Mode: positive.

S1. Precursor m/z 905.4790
[70.066:100.0] [C4H8N+]
[72.082:5.2] [C4H10N+]
[75.955:3.1]
[91.888:4.0]
[118.086:3.6]
[120.081:44.7] [C8H10N+]
[139.101:4.2]
[141.103:12.4] [C7H13N2O+]
[169.098:13.5] [C8H13N2O2+]
[183.113:3.8]
[199.108:37.2] [C9H15N2O3+]
[213.124:5.8] [C10H17N2O3+]
[217.134:33.4] [C13H17N2O+]
[219.150:26.5] [C13H19N2O+]
[227.103:49.0] [C10H15N2O4+]
[229.120:17.1]
[245.128:13.4] [C14H17N2O2+]
[247.146:7.3] [C14H19N2O2+]
[316.168:5.3]
[344.182:54.3] [C15H26N3O6+]
[457.438:3.6]
[492.952:3.8]
Which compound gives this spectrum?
[M+H]+ of C46H64N8O11; probably CC(NC(=O)C(NC(=O)C(N)Cc1ccccc1)C(C)C)C(=O)N1CCCC1C(=O)NC(Cc1ccccc1)C(=O)N1CCCC1C(=O)NC(CCC(=O)O)C(=O)NC(C(=O)O)C(C)C or a near isomer. Class: Carboxylic acids and derivatives. It comes off at 6.3 min.
Possible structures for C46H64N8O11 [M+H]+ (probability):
  74% CC(NC(=O)C(NC(=O)C(N)Cc1ccccc1)C(C)C)C(=O)N1CCCC1C(=O)NC(Cc1ccccc1)C(=O)N1CCCC1C(=O)NC(CCC(=O)O)C(=O)NC(C(=O)O)C(C)C
  26% something else

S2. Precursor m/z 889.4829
[70.066:100.0] [C4H8N+]
[72.082:5.9] [C4H10N+]
[120.081:7.9] [C8H10N+]
[127.087:16.7] [C6H11N2O+]
[136.076:21.0] [C8H10NO+]
[155.082:28.2] [C7H11N2O2+]
[169.134:2.6]
[183.150:6.4] [C10H19N2O+]
[217.134:37.3] [C13H17N2O+]
[229.155:83.2] [C11H21N2O3+]
[233.129:2.1]
[235.145:18.0] [C13H19N2O2+]
[245.129:13.5] [C14H17N2O2+]
[252.135:3.4]
[263.140:12.0] [C14H19N2O3+]
[270.146:2.9]
[286.177:18.2] [C13H24N3O4+]
[337.225:2.4]
[360.194:2.8]
[383.230:34.2]
Annotation?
[M+H]+ of C46H64N8O10; a weak lead is CCC(C)C(NC(=O)C1CCCN1C(=O)CNC(=O)C1CCCN1C(=O)C(Cc1ccccc1)NC(=O)C1CCCN1C(=O)C(Cc1ccc(O)cc1)NC(=O)C(N)C(C)C)C(=O)O or something close to it. Class: Carboxylic acids and derivatives. It comes off at 6.3 min.
Possible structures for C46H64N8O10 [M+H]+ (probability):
  23% CCC(C)C(NC(=O)C1CCCN1C(=O)CNC(=O)C1CCCN1C(=O)C(Cc1ccccc1)NC(=O)C1CCCN1C(=O)C(Cc1ccc(O)cc1)NC(=O)C(N)C(C)C)C(=O)O
  3% CCC(C)C(NC(=O)C1CCCN1C(=O)CNC(=O)C1CCCN1C(=O)C(Cc1ccccc1)NC(=O)C1CCCN1C(=O)C(NC(=O)C(N)Cc1ccc(O)cc1)C(C)C)C(=O)O (in silico)
  74% something else

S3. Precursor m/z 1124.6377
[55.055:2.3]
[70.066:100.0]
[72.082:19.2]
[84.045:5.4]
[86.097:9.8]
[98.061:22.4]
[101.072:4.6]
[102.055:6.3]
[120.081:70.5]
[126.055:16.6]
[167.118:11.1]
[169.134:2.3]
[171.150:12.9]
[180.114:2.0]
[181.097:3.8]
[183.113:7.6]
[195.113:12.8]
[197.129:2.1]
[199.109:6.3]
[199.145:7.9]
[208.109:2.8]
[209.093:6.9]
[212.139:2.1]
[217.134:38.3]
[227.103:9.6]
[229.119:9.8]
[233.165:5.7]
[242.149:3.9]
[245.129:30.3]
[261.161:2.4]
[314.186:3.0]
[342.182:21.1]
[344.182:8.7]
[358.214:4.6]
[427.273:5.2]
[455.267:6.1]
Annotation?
By mass alone: 171.150 C9H19N2O+, 167.118 C9H15N2O+, 126.055 C6H8NO2+, 120.081 C8H10N+, 102.055 C4H8NO2+, 98.061 C5H8NO+, 86.097 C5H12N+, 84.045 C4H6NO+. Commonly read as 120.081 (phenylalanine immonium), though other structures fit. It comes off at 6.3 min.

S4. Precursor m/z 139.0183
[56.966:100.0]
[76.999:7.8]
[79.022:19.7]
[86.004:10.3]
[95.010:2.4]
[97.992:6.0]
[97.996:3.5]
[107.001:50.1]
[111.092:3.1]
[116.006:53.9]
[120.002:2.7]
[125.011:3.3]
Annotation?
Likely calcium adduct ion: CaC4H7N2O+. This scan alone may not settle the call. It comes off at 6.4 min.

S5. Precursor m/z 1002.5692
[70.066:84.5] [C4H8N+]
[72.082:7.2] [C4H10N+]
[86.097:21.2] [C5H12N+]
[92.919:2.3]
[116.071:3.1]
[119.051:2.3]
[120.081:15.4] [C8H10N+]
[127.087:14.5] [C6H11N2O+]
[136.076:41.9] [C8H10NO+]
[155.082:35.6] [C7H11N2O2+]
[183.151:8.2] [C10H19N2O+]
[185.165:28.3] [C10H21N2O+]
[211.145:5.8] [C11H19N2O2+]
[213.160:18.4] [C11H21N2O2+]
[217.134:36.8] [C13H17N2O+]
[224.017:2.2]
[229.132:2.7]
[229.155:100.0] [C11H21N2O3+]
[233.129:7.7] [C13H17N2O2+]
[245.129:22.8] [C14H17N2O2+]
[261.125:9.4] [C14H17N2O3+]
[270.146:4.1]
[286.177:20.0] [C13H24N3O4+]
[287.217:2.7]
[303.206:2.1]
[337.225:3.6]
[358.213:3.5]
[383.230:36.9]
[425.328:2.8]
Annotation?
Ion formula probably C52H76N9O11+. It comes off at 6.7 min.

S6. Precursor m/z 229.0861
[70.066:7.3]
[72.082:4.9]
[91.055:16.9] [C7H7+ benzyl/tropylium]
[95.050:3.0]
[107.050:52.0] [C7H7O+]
[111.045:4.1] [C6H7O2+]
[116.071:2.6]
[119.050:33.2] [C8H7O+]
[120.057:3.4]
[121.029:4.1] [C7H5O2+]
[123.044:3.7] [C7H7O2+]
[135.044:82.8] [C8H7O2+ (loss of C6H6O)]
[136.053:4.4]
[145.065:5.1] [C10H9O+ (loss of C4H4O2)]
[146.909:2.6]
[150.952:2.0]
[163.941:2.6]
[165.008:2.1]
[165.070:5.0] [C13H9+ (loss of CH2O2 + H2O)]
[181.098:36.3]
[183.081:13.4] [C13H11O+ (loss of CH2O2)]
[183.113:3.8]
[193.066:2.5]
[211.076:11.1] [C14H11O2+ (loss of H2O)]
[211.107:2.2]
[216.761:2.2]
[229.086:100.0] [C14H13O3+ precursor]
Which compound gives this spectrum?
Likely O=C1C=C(C=Cc2ccc(O)cc2)C=C(O)C1 (C14H12O3, [M+H]+). Class: Stilbenes. It comes off at 6.7 min.
Possible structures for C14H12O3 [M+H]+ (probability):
  74% O=C1C=C(C=Cc2ccc(O)cc2)C=C(O)C1
  26% something else

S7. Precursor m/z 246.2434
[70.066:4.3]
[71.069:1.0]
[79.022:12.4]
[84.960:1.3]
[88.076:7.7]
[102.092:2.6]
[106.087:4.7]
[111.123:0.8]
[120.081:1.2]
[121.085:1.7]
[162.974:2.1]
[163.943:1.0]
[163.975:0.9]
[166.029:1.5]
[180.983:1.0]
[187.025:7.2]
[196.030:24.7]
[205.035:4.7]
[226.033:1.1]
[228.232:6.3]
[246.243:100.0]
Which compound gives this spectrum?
Ion formula C14H32NO2+; adduct and structure open. It comes off at 6.8 min.

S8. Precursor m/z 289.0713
[111.008:3.2]
[123.044:2.4]
[135.044:4.4] [C8H7O2+]
[145.029:7.5] [C9H5O2+]
[153.019:70.4] [C7H5O4+]
[163.039:81.0] [C9H7O3+]
[171.029:3.9] [C7H7O5+]
[179.034:8.3] [C9H7O4+]
[187.039:3.3] [C11H7O3+]
[271.061:2.9]
[289.071:100.0] [C15H13O6+ precursor]
Identity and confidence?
[M+H]+ of C15H12O6; probably Eriodictyol, O=C1CC(c2ccc(O)c(O)c2)Oc2cc(O)cc(O)c21 or a near isomer. Class: Linear 1,3-diarylpropanoids. It comes off at 7.0 min.
Possible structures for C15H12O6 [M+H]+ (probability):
  47% Eriodictyol, O=C1CC(c2ccc(O)c(O)c2)Oc2cc(O)cc(O)c21
  22% 2',3,4,4',6'-pentahydroxychalcone, O=C(C=Cc1ccc(O)c(O)c1)c1c(O)cc(O)cc1O
  31% something else

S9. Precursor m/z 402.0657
[70.066:7.8] [C4H8N+]
[163.039:12.3] [C9H7O3+]
[166.033:2.4]
[176.017:2.7]
[194.028:100.0] [C9H8NO2S+]
[204.012:2.3]
[222.022:28.9] [C10H8NO3S+]
[402.065:25.6] [C19H16NO7S+ precursor]
What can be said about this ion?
C19H16NO7S+; most likely C19H15NO7S as [M+H]+. No structure assigned. It comes off at 7.1 min.

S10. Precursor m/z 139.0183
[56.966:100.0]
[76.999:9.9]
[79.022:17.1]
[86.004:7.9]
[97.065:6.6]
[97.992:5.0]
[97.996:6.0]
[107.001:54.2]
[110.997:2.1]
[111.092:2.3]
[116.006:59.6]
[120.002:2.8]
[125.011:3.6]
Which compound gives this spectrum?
Likely calcium adduct ion: CaC4H7N2O+. It comes off at 7.1 min.

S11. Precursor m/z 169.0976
[67.055:1.1]
[70.066:52.4] [C4H8N+ (loss of C4H5NO2)]
[72.045:3.9] [C3H6NO+ (loss of C5H7NO)]
[81.071:5.4] [C6H9+ (loss of C2H4N2O2)]
[93.131:1.1]
[95.086:1.7]
[96.081:2.6] [C6H10N+ (loss of C2H3NO2)]
[98.061:14.1] [C5H8NO+ (loss of C3H5NO)]
[109.065:14.0] [C7H9O+ (loss of CH4N2O)]
[111.045:3.3] [C6H7O2+ (loss of C2H6N2)]
[123.081:6.6]
[123.117:1.4]
[124.112:8.9]
[125.108:12.2] [C7H13N2+ (loss of CO2)]
[126.128:3.6]
[127.076:2.0]
[133.102:1.4]
[140.131:2.5]
[141.103:6.6] [C7H13N2O+ (loss of CO)]
[167.154:1.2]
[169.098:100.0] [C8H13N2O2+ precursor]
Best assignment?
Tentatively Cyclo(-Ala-Pro), CC1N=C(O)C2CCCN2C1=O (C8H12N2O2, [M+H]+). Class: Carboxylic acids and derivatives. It comes off at 7.4 min.
Possible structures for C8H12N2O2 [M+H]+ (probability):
  58% Cyclo(-Ala-Pro), CC1N=C(O)C2CCCN2C1=O
  42% something else

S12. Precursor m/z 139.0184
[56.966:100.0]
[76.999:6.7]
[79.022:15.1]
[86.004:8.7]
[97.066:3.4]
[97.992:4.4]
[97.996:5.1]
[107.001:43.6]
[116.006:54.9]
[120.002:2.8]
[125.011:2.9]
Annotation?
Likely calcium adduct ion: CaC4H7N2O+. This scan alone may not settle the call. It comes off at 7.5 min.

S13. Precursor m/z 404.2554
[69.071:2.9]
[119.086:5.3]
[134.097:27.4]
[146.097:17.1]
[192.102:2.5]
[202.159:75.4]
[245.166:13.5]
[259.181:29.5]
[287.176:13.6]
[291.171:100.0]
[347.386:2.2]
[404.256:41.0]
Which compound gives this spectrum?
Ranked ion formulas (unconfirmed): C22H34N3O4+ (score 0.85, explains 91%). Top candidate: [M+H]+ of C22H33N3O4. Assuming C22H34N3O4+: fragments: 291.171 C16H23N2O3+, 287.176 C17H23N2O2+, 259.181 C16H23N2O+, 245.166 C15H21N2O+, 202.159 C14H20N+, 146.097 C10H12N+, 134.097 C9H12N+, 119.086 C9H11+. It comes off at 7.6 min.

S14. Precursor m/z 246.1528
[55.019:4.9] [C3H3O+]
[55.055:4.7] [C4H7+]
[57.071:4.3] [C4H9+]
[58.996:10.3] [C2H3S+]
[61.011:3.3] [C2H5S+]
[67.055:19.3] [C5H7+]
[69.071:17.2] [C5H9+]
[70.066:7.8] [C4H8N+]
[76.022:11.8] [C2H6NS+]
[81.071:30.4] [C6H9+]
[83.086:10.4] [C6H11+]
[84.960:5.9]
[86.991:6.1] [C3H3OS+]
[87.027:24.8] [C4H7S+]
[88.022:5.2] [C3H6NS+]
[94.857:2.9]
[101.042:11.2] [C5H9S+]
[105.001:7.1] [C3H5O2S+]
[115.058:3.4] [C6H11S+]
[116.053:7.4] [C5H10NS+]
[120.081:5.4] [C8H10N+]
[121.085:7.1]
[123.117:6.9] [C9H15+]
[142.159:62.1] [C9H20N+]
[157.104:4.6]
[162.974:4.0]
[169.104:2.9]
[171.014:4.9]
[180.984:5.9]
[182.823:3.8]
[197.067:6.6]
[200.147:25.4] [C11H22NS+ (loss of CH2O2)]
[212.180:3.9]
[215.806:3.0]
[229.126:79.0] [C12H21O2S+ (loss of NH3)]
[246.153:100.0] [C12H24NO2S+ precursor]
What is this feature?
Tentatively 2-octyl-1,3-thiazolidine-4-carboxylic acid, CCCCCCCCC1NC(C(=O)O)CS1 (C12H23NO2S, [M+H]+). Class: Carboxylic acids and derivatives. It comes off at 7.9 min.
Possible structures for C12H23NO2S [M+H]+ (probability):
  69% 2-octyl-1,3-thiazolidine-4-carboxylic acid, CCCCCCCCC1NC(C(=O)O)CS1
  31% something else

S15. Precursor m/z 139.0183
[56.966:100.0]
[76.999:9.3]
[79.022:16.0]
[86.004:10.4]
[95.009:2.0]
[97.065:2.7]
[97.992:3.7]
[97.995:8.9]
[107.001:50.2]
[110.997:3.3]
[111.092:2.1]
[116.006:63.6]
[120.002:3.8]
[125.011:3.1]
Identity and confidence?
Likely calcium adduct ion: CaC4H7N2O+. It comes off at 7.9 min.

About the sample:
Organism: Bifidobacterium longum
Mass spectrometer: Q Exactive
Preparation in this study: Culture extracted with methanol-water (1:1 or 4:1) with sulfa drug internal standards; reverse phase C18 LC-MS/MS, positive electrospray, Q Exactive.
Sample: strain: ATCC 15697; method: C18 reverse phase, positive ESI, Q Exactive; time: 0 h; extract: methanol-water 1:1; treatment: chemical mixture added
Data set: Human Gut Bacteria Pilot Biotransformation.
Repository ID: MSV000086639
